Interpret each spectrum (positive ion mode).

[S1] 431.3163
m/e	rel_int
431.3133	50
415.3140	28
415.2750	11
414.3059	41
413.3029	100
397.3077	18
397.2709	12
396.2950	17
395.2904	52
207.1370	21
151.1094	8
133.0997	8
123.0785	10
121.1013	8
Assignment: Tentative composition C27H43O4+. Estimated probability 0.72. Eluted at 6.5 min.
Fragment ions: m/z 431.3133 C27H43O4+ precursor; m/z 413.3029 C27H41O3+ loss of H2O; m/z 397.2709 C26H37O3+ loss of CH6O; m/z 395.2904 C27H39O2+ loss of 2 H2O; m/z 207.1370 C13H19O2+; m/z 123.0785 C8H11O+

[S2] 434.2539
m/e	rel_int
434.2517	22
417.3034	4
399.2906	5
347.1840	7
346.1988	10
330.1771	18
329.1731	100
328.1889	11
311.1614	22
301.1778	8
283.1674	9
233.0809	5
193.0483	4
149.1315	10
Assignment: Tentative composition C24H36NO6+. Estimated probability 0.82. Eluted at 6.5 min.
Fragment ions: m/z 434.2517 C24H36NO6+ precursor; m/z 347.1840 C20H27O5+ loss of C4H9NO; m/z 346.1988 C20H28NO4+ loss of C4H8O2; m/z 329.1731 C20H25O4+; m/z 328.1889 C20H26NO3+; m/z 301.1778 C19H25O3+; m/z 283.1674 C19H23O2+; m/z 233.0809 C13H13O4+; m/z 193.0483 C10H9O4+

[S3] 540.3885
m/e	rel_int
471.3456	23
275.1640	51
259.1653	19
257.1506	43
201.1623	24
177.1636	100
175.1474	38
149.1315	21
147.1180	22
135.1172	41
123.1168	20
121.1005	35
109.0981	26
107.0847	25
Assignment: Likely formula C30H50O7 ([M+NH4]+, ion C30H54NO7+). A better scan would help confirm this. Estimated probability 0.83. Eluted at 6.5 min.
Fragment ions: m/z 275.1640 C17H23O3+; m/z 257.1506 C17H21O2+; m/z 201.1623 C15H21+; m/z 175.1474 C13H19+; m/z 147.1180 C11H15+; m/z 135.1172 C10H15+; m/z 123.1168 C9H15+; m/z 107.0847 C8H11+

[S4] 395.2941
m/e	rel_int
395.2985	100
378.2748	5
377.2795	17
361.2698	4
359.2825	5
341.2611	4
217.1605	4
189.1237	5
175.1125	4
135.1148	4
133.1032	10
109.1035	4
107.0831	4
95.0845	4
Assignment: Tentative composition C27H39O2+. Eluted at 6.6 min.

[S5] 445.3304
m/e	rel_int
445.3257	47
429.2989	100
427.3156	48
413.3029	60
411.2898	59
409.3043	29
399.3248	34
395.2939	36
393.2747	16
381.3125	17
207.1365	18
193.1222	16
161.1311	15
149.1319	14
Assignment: Composition C28H45O4+; not identified further. A better scan would help confirm this. Estimated probability 0.92. Eluted at 6.5 min.
Fragment ions: m/z 445.3257 C28H45O4+ precursor; m/z 429.2989 C27H41O4+ loss of CH4; m/z 427.3156 C28H43O3+ loss of H2O; m/z 413.3029 C27H41O3+ loss of CH4O; m/z 411.2898 C27H39O3+ loss of CH6O; m/z 399.3248 C27H43O2+ loss of CH2O2; m/z 395.2939 C27H39O2+ loss of CH6O2; m/z 393.2747 C27H37O2+ loss of CH8O2; m/z 381.3125 C27H41O+ loss of CH2O2 + H2O; m/z 207.1365 C13H19O2+; m/z 193.1222 C12H17O2+

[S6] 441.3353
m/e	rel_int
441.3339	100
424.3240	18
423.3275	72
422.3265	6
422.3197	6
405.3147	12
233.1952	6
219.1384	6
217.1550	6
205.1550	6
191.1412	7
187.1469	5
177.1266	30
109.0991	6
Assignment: Tentative composition C29H45O3+. Estimated probability 0.81. Eluted at 6.6 min.
Fragment ions: m/z 441.3339 C29H45O3+ precursor; m/z 423.3275 C29H43O2+ loss of H2O; m/z 405.3147 C29H41O+ loss of 2 H2O; m/z 219.1384 C14H19O2+; m/z 191.1412 C13H19O+; m/z 187.1469 C14H19+; m/z 177.1266 C12H17O+; m/z 109.0991 C8H13+

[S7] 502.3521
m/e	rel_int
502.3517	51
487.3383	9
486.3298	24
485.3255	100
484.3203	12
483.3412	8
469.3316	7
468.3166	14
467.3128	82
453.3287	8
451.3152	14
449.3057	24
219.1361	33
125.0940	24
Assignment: Likely formula C30H44O5 ([M+NH4]+, ion C30H48NO5+). Estimated probability 0.82. Eluted at 6.6 min.
Fragment ions: m/z 502.3517 C30H48NO5+ precursor; m/z 485.3255 C30H45O5+ loss of NH3; m/z 467.3128 C30H43O4+ loss of H2O + NH3; m/z 449.3057 C30H41O3+ loss of 2 H2O + NH3; m/z 219.1361 C14H19O2+; m/z 125.0940 C8H13O+

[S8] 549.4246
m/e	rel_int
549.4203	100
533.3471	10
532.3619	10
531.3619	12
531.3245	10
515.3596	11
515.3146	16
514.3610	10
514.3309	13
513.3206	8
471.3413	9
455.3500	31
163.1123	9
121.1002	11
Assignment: Tentative composition C32H57N2O5+. This ion alone may not settle the call. Estimated probability 0.80. Eluted at 6.5 min.
Fragment ions: m/z 549.4203 C32H57N2O5+ precursor; m/z 471.3413 C30H47O4+ loss of C2H10N2O; m/z 163.1123 C11H15O+

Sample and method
Species: Euphorbia platyclada
Mass spectrometer: Maxis II q-TOF
Preparation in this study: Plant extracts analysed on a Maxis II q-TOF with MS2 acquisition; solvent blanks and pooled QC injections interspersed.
Data set: Various plant parts
Keywords: Euphorbia, LC-MS
